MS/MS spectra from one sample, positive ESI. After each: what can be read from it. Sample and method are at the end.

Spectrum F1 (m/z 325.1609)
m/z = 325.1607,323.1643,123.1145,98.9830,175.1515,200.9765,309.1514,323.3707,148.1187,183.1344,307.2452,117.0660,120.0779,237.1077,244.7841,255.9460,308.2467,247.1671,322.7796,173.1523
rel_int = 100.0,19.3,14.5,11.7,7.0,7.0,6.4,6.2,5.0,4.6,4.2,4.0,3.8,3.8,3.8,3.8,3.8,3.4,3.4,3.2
Ion formula probably C15H26NaO6+. A better scan would help confirm this. RT 298 s.

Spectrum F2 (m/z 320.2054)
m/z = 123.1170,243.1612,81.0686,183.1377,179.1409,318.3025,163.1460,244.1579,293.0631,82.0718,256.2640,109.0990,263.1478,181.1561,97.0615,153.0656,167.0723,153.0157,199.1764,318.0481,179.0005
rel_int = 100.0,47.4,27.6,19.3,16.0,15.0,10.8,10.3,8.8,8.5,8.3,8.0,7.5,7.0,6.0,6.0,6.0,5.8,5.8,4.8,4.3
Ion formula probably C15H30NO6+. A better scan would help confirm this. RT 304 s.

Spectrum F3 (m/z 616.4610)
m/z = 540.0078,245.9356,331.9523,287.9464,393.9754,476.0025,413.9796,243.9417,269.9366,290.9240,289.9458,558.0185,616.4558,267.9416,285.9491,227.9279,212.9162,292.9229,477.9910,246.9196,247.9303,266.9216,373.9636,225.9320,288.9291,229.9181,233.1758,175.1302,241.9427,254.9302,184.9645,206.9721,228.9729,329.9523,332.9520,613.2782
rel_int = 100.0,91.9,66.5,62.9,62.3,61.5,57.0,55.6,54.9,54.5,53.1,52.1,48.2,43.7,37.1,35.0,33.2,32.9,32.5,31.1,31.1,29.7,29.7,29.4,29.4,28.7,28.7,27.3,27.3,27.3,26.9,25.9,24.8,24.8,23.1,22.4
Ion formula probably C30H66NO11+. A better scan would help confirm this. Some main peaks are unassigned, so the spectrum may be mixed. RT 303 s.

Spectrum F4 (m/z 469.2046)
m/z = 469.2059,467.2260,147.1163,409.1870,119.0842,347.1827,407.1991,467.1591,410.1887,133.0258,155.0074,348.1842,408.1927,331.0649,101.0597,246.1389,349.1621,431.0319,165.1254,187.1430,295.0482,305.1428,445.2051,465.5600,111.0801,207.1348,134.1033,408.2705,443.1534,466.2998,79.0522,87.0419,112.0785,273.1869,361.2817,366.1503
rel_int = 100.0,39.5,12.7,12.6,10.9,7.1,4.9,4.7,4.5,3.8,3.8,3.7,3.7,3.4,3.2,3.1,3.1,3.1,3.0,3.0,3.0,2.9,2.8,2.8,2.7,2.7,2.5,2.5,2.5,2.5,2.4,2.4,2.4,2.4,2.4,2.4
Ion formula probably C21H34NaO10+. RT 297 s.

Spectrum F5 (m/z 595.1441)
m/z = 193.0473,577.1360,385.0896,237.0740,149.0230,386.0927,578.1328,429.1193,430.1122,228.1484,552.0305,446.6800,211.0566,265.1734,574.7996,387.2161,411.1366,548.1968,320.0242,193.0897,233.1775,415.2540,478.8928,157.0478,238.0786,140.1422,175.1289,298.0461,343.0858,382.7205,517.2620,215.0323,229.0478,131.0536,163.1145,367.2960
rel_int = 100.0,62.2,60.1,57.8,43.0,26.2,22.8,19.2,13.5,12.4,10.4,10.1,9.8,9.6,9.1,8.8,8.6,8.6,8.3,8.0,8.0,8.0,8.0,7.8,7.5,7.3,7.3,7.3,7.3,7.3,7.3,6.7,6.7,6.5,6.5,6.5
ann = -,C30H25O12+ (H2O lost),C20H17O8+,C12H13O5+,C8H5O3+,-,-,C22H21O9+ (C8H6O4 lost),-,-,-,-,-,-,-,-,-,-,-,-,-,-,-,-,-,-,-,-,-,-,-,C12H7O4+,C13H9O4+,-,-,-
Composition C30H27O13+; not identified further. RT 306 s.

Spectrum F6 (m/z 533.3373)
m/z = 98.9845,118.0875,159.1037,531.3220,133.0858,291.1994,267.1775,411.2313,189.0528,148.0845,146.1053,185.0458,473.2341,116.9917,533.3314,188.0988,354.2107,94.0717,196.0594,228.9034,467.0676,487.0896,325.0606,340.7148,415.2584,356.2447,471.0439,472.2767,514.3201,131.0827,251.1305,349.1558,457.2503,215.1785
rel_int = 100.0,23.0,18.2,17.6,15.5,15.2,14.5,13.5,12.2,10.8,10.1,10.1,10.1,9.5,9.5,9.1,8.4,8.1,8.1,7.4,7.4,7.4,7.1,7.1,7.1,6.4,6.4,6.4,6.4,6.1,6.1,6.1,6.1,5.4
Ion formula probably C24H55O8P2+. A better scan would help confirm this. RT 314 s.

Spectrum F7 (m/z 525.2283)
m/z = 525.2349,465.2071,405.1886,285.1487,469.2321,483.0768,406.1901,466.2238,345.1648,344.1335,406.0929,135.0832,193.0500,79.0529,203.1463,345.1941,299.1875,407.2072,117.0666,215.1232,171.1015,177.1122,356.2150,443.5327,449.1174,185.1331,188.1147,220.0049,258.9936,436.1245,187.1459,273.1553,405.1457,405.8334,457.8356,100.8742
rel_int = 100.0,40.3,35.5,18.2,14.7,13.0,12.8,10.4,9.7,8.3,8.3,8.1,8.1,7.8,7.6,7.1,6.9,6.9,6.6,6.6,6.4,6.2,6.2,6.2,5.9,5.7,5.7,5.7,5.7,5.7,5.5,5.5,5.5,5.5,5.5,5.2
Neutral losses: C2H4O2 to 465.2071, C6H12O6 to 345.1648. RT 294 s.

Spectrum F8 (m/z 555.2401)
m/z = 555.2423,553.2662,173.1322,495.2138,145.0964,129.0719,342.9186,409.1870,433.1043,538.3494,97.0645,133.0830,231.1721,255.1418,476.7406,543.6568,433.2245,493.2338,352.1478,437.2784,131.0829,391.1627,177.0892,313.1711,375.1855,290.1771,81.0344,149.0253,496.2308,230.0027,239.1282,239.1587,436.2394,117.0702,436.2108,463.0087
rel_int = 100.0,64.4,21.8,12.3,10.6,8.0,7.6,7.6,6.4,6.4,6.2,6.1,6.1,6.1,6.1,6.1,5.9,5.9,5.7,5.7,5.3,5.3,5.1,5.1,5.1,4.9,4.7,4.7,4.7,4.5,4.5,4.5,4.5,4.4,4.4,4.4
Ion formula probably C25H40NaO12+. A better scan would help confirm this. RT 308 s.

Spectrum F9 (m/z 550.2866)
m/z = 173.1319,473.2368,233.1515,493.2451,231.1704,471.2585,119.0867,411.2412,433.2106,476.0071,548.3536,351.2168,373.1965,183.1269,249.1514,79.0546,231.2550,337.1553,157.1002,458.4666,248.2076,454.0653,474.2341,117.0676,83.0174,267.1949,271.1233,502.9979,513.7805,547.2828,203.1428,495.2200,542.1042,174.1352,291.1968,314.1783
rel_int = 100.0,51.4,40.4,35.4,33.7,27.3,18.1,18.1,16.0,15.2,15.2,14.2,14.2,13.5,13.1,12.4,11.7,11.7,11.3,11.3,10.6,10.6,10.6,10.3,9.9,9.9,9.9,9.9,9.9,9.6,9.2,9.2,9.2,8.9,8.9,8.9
Ion formula probably C25H44NO12+. A better scan would help confirm this. RT 310 s.

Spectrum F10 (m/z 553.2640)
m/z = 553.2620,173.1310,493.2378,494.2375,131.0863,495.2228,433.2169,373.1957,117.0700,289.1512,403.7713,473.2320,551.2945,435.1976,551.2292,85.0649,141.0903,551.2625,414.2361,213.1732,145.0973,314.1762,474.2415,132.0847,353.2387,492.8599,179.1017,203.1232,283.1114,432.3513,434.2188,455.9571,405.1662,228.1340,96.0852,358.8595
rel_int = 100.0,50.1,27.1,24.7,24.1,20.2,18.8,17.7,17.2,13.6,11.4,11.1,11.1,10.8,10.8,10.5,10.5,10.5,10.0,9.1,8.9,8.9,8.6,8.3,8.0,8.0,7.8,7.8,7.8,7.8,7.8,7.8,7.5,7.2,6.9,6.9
ann = precursor,C13H17+,C24H38NaO9+ (C2H4O2 lost),-,C10H11+,-,C22H34NaO7+ (C4H8O4 lost),C20H30NaO5+ (C6H12O6 lost),C9H9+,-,-,C21H38NaO10+ (C5H4O lost),-,-,-,C5H9O+,C8H13O2+,-,C23H35NaO5+•,-,-,-,-,-,-,-,-,-,C21H15O+,-,-,-,-,-,-,-
Ion formula probably C26H42NaO11+. A better scan would help confirm this. RT 311 s.

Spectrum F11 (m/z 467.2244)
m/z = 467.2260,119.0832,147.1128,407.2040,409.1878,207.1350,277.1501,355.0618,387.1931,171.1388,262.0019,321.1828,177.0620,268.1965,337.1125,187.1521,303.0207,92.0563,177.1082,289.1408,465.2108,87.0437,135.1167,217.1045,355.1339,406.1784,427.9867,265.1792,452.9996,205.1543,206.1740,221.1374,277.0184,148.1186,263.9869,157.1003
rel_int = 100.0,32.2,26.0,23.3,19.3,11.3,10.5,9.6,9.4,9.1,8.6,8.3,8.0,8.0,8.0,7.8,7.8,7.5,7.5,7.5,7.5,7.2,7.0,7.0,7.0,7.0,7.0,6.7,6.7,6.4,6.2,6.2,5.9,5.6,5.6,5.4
Ion formula probably C22H36NaO9+. A better scan would help confirm this. RT 299 s.

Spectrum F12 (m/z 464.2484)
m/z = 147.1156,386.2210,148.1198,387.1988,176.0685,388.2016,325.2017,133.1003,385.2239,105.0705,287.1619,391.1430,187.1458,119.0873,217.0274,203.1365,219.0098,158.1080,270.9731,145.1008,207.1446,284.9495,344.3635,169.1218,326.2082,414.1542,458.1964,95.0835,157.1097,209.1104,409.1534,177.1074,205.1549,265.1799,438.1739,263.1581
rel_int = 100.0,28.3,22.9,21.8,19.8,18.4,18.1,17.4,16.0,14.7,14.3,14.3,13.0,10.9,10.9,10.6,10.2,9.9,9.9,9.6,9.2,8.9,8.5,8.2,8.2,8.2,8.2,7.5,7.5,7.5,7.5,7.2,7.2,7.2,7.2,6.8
ann = C11H15+,-,-,C19H31O8+ (C2H7NO2 lost),-,-,C18H29O5+ (C3H9NO5 lost),C10H13+,-,C8H9+,C18H23O3+ (C3H15NO7 lost),-,-,-,-,-,-,-,-,C11H13+,-,-,-,C10H17O2+,-,-,-,-,-,-,-,-,-,C16H25O3+ (C5H13NO7 lost),-,-
Ion formula probably C21H38NO10+. A better scan would help confirm this. RT 298 s.

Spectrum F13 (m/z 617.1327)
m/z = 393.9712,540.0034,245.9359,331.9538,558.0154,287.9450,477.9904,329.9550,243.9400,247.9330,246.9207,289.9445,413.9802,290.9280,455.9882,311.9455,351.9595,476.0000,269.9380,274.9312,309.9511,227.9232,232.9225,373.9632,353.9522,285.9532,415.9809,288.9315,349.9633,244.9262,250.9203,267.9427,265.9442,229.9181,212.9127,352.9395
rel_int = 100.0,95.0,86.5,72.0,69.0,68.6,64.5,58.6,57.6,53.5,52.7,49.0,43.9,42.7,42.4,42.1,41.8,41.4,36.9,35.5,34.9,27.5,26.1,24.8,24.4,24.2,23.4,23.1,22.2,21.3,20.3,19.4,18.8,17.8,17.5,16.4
Reads as inorganic or metal-containing ion. RT 308 s.

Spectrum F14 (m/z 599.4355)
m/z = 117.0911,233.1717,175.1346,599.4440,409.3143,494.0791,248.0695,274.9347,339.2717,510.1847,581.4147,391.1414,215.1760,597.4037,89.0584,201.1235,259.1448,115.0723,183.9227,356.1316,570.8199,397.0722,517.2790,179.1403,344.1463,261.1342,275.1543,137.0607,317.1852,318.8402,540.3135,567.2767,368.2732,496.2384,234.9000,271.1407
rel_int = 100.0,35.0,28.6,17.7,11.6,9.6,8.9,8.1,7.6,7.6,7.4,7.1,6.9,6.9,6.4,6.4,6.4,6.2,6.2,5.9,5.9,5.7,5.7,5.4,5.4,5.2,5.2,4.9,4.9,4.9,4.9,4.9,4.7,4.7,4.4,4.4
ann = C6H13O2+,-,-,-,C21H45O7+ (C9H18O4 lost),-,-,-,-,-,-,-,-,-,-,-,-,-,-,-,-,-,-,-,-,C12H21O6+,-,-,-,-,-,-,-,-,-,-
[M+H]+ of C30H62O11; best candidate, uncertain: PPG (10), CC(O)COC(C)COC(C)COC(C)COC(C)COC(C)COC(C)COC(C)COC(C)COC(C)CO. RT 303 s.
Candidates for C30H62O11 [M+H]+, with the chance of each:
- PPG (10), CC(O)COC(C)COC(C)COC(C)COC(C)COC(C)COC(C)COC(C)COC(C)COC(C)CO 0.63
- CC(O)COC(C)COC(C)COC(C)COC(C)COCC(C)OCC(C)OCC(C)OCC(C)OCC(C)O 0.17
- none of these 0.20

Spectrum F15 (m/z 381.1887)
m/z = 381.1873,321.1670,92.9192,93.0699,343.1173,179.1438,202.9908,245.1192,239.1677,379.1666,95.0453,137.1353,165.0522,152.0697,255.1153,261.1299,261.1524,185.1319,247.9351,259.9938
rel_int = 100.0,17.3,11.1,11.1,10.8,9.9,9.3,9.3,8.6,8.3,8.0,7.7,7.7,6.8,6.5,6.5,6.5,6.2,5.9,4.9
Ion formula probably C18H30NaO7+. A better scan would help confirm this. RT 307 s.

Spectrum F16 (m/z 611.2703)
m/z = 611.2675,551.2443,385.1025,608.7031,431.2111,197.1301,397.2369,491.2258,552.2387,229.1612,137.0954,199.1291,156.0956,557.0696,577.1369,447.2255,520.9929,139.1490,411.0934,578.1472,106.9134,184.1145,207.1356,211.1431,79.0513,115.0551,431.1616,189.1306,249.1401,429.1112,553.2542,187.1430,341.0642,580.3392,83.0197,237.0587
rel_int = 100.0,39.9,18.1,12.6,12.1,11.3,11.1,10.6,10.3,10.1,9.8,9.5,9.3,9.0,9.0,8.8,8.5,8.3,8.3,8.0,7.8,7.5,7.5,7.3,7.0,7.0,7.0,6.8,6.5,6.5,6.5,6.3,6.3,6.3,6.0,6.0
Ion formula probably C30H43O13+. RT 306 s.

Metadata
Organism: Homo sapiens
Mass spectrometer: maXis
Study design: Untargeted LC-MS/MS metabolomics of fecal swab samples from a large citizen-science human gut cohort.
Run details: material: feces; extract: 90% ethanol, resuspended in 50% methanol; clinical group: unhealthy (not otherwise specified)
Study: AmericanGut3K dataset
MassIVE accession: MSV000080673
